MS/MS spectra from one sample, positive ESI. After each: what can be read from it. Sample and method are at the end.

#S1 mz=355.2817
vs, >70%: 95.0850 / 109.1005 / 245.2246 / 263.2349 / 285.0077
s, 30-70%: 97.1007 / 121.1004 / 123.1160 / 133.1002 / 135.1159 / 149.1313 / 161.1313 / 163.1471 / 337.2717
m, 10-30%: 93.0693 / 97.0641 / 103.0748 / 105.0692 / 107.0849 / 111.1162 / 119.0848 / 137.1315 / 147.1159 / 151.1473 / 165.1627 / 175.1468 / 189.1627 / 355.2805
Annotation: Probably MG 18:2, C21H38O4, as [M+H]+. It comes off at 21.1 min.
Annotated peaks: 93.0693 C7H9+; 95.0850 C7H11+; 97.0641 C6H9O+; 97.1007 C7H13+; 103.0748 C5H11O2+; 105.0692 C8H9+; 107.0849 C8H11+; 109.1005 C8H13+; 111.1162 C8H15+; 119.0848 C9H11+; 121.1004 C9H13+; 123.1160 C9H15+; 133.1002 C10H13+; 135.1159 C10H15+; 137.1315 C10H17+; 147.1159 C11H15+; 149.1313 C11H17+; 151.1473 C11H19+; 161.1313 C12H17+; 163.1471 C12H19+; 165.1627 C12H21+; 175.1468 C13H19+; 189.1627 C14H21+; 245.2246 C18H29+; 263.2349 C18H31O+ (C3H8O3 lost); 337.2717 C21H37O3+ (H2O lost); 355.2805 C21H39O4+ (precursor)

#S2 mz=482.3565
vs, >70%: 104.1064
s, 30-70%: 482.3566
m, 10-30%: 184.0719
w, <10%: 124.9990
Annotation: Probably LPC O-16:0, C24H52NO6P, as [M+H]+. It comes off at 21.1 min.
Annotated peaks: 104.1064 C5H14NO+; 184.0719 C5H15NO4P+; 482.3566 C24H53NO6P+ (precursor)

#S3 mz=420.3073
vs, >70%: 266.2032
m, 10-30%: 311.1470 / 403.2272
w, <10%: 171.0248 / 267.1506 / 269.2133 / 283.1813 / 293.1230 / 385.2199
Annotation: Best ion formula, uncertain: C25H42NO4+. A better scan would help confirm this. Much of the strong signal is not assigned to this ion. It comes off at 21.1 min.

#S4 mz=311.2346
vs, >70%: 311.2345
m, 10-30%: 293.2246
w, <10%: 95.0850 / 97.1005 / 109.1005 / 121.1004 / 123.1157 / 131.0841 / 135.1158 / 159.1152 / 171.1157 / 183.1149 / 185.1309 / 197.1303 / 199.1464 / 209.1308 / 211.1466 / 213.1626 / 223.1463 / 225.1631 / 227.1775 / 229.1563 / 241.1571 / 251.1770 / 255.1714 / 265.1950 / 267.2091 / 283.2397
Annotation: A weak lead: FA 22:6, C22H32O2, [M+H-H2O]+. It comes off at 21.1 min.
Annotated peaks: 95.0850 C7H11+; 97.1005 C7H13+; 109.1005 C8H13+; 121.1004 C9H13+; 123.1157 C9H15+; 131.0841 C10H11+; 135.1158 C10H15+; 159.1152 C12H15+; 171.1157 C13H15+; 183.1149 C14H15+; 185.1309 C14H17+; 197.1303 C15H17+; 199.1464 C15H19+; 209.1308 C16H17+; 211.1466 C16H19+; 213.1626 C16H21+ (C6H10O lost); 223.1463 C17H19+ (C5H12O lost); 225.1631 C17H21+ (C5H10O lost); 227.1775 C17H23+ (C5H8O lost); 229.1563 C16H21O+ (C6H10 lost); 241.1571 C17H21O+ (C5H10 lost); 251.1770 C19H23+ (C3H8O lost); 267.2091 C20H27+ (C2H4O lost); 283.2397 C21H31+ (CO lost); 293.2246 C22H29+ (H2O lost); 311.2345 C22H31O+ (precursor)

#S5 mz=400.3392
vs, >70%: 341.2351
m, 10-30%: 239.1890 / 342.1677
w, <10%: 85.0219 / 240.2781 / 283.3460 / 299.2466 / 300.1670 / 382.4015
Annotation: Ion formula C23H46NO4+; adduct and structure open. A better scan would help confirm this. Much of the strong signal is not assigned to this ion. It comes off at 21.1 min.

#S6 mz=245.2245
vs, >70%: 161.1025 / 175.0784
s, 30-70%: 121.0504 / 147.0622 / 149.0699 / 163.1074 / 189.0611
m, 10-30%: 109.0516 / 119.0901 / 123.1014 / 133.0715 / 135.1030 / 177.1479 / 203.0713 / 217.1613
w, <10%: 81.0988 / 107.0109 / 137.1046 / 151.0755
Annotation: Ion formula C18H29+; adduct and structure open. A better scan would help confirm this. Much of the strong signal is not assigned to this ion. It comes off at 21.2 min.

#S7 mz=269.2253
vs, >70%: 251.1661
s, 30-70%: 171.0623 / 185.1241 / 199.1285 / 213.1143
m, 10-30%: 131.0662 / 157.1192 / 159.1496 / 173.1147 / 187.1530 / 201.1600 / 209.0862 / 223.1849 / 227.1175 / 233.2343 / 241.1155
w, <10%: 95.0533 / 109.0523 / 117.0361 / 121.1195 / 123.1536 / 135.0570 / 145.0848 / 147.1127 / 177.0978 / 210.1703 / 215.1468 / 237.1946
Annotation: Mass differences fit C2H6O to 223.1849. No confident formula. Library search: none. It comes off at 21.4 min.

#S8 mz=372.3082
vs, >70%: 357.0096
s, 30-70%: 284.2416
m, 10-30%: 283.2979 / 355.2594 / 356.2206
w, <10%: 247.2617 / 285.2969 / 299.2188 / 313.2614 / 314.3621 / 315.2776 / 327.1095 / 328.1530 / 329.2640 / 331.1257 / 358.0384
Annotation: Best ion formula, uncertain: C21H42NO4+. Much of the strong signal is not assigned to this ion. It comes off at 21.3 min.

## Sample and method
Species: Mus musculus
Material: lung
Strain: C57BL/6J
Method: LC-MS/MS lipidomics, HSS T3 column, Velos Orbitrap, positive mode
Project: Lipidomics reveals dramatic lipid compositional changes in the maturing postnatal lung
